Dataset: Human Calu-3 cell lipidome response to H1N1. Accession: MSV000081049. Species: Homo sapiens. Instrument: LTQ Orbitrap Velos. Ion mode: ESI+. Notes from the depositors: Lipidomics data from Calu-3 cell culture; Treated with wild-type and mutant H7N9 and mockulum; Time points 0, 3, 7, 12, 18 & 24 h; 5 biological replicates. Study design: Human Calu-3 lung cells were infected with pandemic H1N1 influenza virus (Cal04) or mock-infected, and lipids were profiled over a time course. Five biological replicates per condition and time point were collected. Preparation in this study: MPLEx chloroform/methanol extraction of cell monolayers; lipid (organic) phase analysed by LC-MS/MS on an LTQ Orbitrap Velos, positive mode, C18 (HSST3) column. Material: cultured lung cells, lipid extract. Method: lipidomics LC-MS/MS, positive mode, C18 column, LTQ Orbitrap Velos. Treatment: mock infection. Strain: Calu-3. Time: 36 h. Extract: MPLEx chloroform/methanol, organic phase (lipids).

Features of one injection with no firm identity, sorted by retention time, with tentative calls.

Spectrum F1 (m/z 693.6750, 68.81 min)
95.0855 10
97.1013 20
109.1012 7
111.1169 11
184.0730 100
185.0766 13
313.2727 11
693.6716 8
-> Fragments with one fitting formula: 111.1169 C8H15+, 109.1012 C8H13+, 97.1013 C7H13+, 95.0855 C7H11+. No confident formula. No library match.

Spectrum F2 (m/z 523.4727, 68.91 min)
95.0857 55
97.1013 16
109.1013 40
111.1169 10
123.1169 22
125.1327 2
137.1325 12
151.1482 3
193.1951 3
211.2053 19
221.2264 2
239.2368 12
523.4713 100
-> Fragments: 211.2053 C14H27O+, 123.1169 C9H15+, 109.1013 C8H13+, 95.0857 C7H11+. Best ion formula, uncertain: C33H63O4+.

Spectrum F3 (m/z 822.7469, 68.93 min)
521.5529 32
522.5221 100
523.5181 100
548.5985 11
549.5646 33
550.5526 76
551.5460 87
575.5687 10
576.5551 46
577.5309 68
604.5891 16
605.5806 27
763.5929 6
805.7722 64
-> Best ion formula, uncertain: C51H98NO6+. What was isolated is the M+2 isotope of that ion.

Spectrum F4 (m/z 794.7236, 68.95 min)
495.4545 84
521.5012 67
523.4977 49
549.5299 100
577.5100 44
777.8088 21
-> Best ion formula, uncertain: C49H96NO6+.

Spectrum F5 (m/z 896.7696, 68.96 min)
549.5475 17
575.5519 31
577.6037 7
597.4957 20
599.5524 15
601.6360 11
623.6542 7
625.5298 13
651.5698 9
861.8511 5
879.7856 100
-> Best ion formula, uncertain: C57H102NO6+.

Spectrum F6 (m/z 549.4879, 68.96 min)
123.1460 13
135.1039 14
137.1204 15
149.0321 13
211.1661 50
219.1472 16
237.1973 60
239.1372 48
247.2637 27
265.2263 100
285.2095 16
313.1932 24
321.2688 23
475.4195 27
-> The ion is C35H65O4+. This scan alone may not settle the call.

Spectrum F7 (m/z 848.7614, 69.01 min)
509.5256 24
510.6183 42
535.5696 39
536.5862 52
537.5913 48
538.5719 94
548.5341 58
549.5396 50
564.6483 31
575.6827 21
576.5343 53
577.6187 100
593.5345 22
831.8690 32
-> Best ion formula, uncertain: C53H100NO6+. What was isolated is the M+2 isotope of that ion.

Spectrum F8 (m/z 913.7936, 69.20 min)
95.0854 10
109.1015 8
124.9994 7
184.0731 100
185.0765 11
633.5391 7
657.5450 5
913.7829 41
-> Fragments with one fitting formula: 109.1015 C8H13+, 95.0854 C7H11+. No confident formula. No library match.

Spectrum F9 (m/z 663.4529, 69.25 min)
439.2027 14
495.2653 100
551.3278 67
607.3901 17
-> Mass differences fit C4H8 to 607.3901. [M+H]+ of C42H63O4P, probably Tris(2,4-di-tert-butylphenyl)phosphate, CC(C)(C)c1ccc(OP(=O)(Oc2ccc(C(C)(C)C)cc2C(C)(C)C)Oc2ccc(C(C)(C)C)cc2C(C)(C)C)c(C(C)(C)C)c1. Likely class: Organic phosphoric acids and derivatives. Estimated probability 0.80.
Chance of each structure for C42H63O4P [M+H]+: 80% Tris(2,4-di-tert-butylphenyl)phosphate, CC(C)(C)c1ccc(OP(=O)(Oc2ccc(C(C)(C)C)cc2C(C)(C)C)Oc2ccc(C(C)(C)C)cc2C(C)(C)C)c(C(C)(C)C)c1; 4% tris(3,5-ditert-butylphenyl) phosphate, CC(C)(C)c1cc(OP(=O)(Oc2cc(C(C)(C)C)cc(C(C)(C)C)c2)Oc2cc(C(C)(C)C)cc(C(C)(C)C)c2)cc(C(C)(C)C)c1; 16% none of these

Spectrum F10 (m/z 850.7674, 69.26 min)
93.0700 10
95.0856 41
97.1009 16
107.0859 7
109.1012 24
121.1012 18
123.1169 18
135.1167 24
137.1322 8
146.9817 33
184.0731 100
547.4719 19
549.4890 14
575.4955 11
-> Fragments with one fitting formula: 135.1167 C10H15+, 123.1169 C9H15+, 121.1012 C9H13+, 109.1012 C8H13+, 95.0856 C7H11+. No confident formula. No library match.

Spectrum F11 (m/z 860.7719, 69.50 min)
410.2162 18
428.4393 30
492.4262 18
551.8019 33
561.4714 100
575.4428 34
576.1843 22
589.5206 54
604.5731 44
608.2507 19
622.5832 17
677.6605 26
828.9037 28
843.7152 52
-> Main product ions: 589.5206 C38H69O4+, 492.4262 C27H58NO6+. Best ion formula, uncertain: C54H102NO6+.

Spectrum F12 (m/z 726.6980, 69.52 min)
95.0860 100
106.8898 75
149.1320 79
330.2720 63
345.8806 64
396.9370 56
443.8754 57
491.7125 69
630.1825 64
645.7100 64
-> Best ion formula, uncertain: C45H92NO5+. Much of the strong signal is not assigned to this ion.

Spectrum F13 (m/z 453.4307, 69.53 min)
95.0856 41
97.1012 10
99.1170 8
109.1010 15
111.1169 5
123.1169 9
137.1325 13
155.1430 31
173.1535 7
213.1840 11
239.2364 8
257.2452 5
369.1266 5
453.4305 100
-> Best ion formula, uncertain: C29H57O3+. Estimated probability 0.56.

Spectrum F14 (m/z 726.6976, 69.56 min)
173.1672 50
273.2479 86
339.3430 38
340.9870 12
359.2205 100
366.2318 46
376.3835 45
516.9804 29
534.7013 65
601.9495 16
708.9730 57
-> Best ion formula, uncertain: C45H92NO5+.

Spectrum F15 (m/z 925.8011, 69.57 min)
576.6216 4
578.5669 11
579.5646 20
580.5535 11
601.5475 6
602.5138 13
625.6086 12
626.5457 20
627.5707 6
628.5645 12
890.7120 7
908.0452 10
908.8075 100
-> Best ion formula, uncertain: C59H106NO6+. What was isolated is the M+1 isotope of that ion.

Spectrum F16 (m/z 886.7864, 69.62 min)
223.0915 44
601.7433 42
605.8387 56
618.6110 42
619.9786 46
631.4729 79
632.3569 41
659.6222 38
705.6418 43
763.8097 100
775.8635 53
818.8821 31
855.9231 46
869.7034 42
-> Best ion formula, uncertain: C56H104NO6+.

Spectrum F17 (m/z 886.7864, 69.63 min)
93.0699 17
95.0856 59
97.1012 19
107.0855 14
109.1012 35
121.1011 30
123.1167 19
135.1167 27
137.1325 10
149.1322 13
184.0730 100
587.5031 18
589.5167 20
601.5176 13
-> Fragments with one fitting formula: 135.1167 C10H15+, 121.1011 C9H13+, 109.1012 C8H13+, 97.1012 C7H13+, 95.0856 C7H11+. No confident formula. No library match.

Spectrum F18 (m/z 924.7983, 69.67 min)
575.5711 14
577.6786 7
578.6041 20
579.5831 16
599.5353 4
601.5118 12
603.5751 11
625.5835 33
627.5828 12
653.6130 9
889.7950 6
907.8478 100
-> Best ion formula, uncertain: C59H106NO6+. This scan alone may not settle the call.

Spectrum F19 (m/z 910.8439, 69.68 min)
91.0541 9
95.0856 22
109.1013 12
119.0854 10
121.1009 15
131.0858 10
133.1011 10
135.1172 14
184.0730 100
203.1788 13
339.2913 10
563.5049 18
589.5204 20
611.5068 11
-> Fragments with one fitting formula: 135.1172 C10H15+, 133.1011 C10H13+, 121.1009 C9H13+, 109.1013 C8H13+, 95.0856 C7H11+. No confident formula. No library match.

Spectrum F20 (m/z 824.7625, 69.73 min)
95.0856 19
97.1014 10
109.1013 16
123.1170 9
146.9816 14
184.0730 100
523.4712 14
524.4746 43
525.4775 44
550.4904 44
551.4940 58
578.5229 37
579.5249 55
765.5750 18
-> Fragments with one fitting formula: 123.1170 C9H15+, 109.1013 C8H13+, 97.1014 C7H13+, 95.0856 C7H11+. No confident formula. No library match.

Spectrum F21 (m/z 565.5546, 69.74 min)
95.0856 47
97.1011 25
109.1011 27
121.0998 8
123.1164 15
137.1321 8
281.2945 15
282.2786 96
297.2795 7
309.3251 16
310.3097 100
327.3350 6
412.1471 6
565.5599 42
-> Fragments with one fitting formula: 137.1321 C10H17+, 123.1164 C9H15+, 109.1011 C8H13+, 97.1011 C7H13+, 95.0856 C7H11+. No confident formula. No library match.

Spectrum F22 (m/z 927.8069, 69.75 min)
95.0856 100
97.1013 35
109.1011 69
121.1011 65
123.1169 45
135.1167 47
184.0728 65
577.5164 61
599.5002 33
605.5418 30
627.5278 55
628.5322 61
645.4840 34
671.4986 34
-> Fragments with one fitting formula: 135.1167 C10H15+, 123.1169 C9H15+, 121.1011 C9H13+, 109.1011 C8H13+, 95.0856 C7H11+. No confident formula. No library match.

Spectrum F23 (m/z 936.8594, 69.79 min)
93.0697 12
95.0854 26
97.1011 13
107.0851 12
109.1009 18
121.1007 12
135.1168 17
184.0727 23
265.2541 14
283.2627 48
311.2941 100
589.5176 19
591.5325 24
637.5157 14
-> Fragments with one fitting formula: 135.1168 C10H15+, 121.1007 C9H13+, 109.1009 C8H13+, 97.1011 C7H13+, 95.0854 C7H11+. No confident formula. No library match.

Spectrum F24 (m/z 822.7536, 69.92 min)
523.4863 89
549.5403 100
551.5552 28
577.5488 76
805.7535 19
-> Best ion formula, uncertain: C51H100NO6+. Much of the strong signal is not assigned to this ion.

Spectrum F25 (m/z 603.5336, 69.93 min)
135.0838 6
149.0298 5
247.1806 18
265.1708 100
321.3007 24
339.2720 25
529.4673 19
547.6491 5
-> The ion is C39H71O4+. This scan alone may not settle the call.

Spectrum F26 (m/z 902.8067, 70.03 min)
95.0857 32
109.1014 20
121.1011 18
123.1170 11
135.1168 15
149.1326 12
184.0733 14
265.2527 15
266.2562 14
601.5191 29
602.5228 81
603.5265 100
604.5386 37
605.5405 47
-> Fragments with one fitting formula: 149.1326 C11H17+, 135.1168 C10H15+, 121.1011 C9H13+, 109.1014 C8H13+, 95.0857 C7H11+. No confident formula. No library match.

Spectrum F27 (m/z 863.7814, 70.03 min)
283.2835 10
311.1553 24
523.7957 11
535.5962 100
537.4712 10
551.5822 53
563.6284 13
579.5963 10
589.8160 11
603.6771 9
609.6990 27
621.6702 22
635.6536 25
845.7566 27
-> Best ion formula, uncertain: C53H103N2O6+. This ion alone may not settle the call.

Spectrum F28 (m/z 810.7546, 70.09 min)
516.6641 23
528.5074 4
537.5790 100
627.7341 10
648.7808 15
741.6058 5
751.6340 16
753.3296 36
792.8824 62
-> Best ion formula, uncertain: C50H100NO6+.

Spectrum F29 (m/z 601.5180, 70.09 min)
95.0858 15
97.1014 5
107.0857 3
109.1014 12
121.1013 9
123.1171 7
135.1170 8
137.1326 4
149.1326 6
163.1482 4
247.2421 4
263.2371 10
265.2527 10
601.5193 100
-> Fragment formulas: 109.1014 C8H13+, 95.0858 C7H11+. C39H69O4+; most likely C39H70O5 as [M+H-H2O]+. No structure assigned. Estimated probability 0.85.
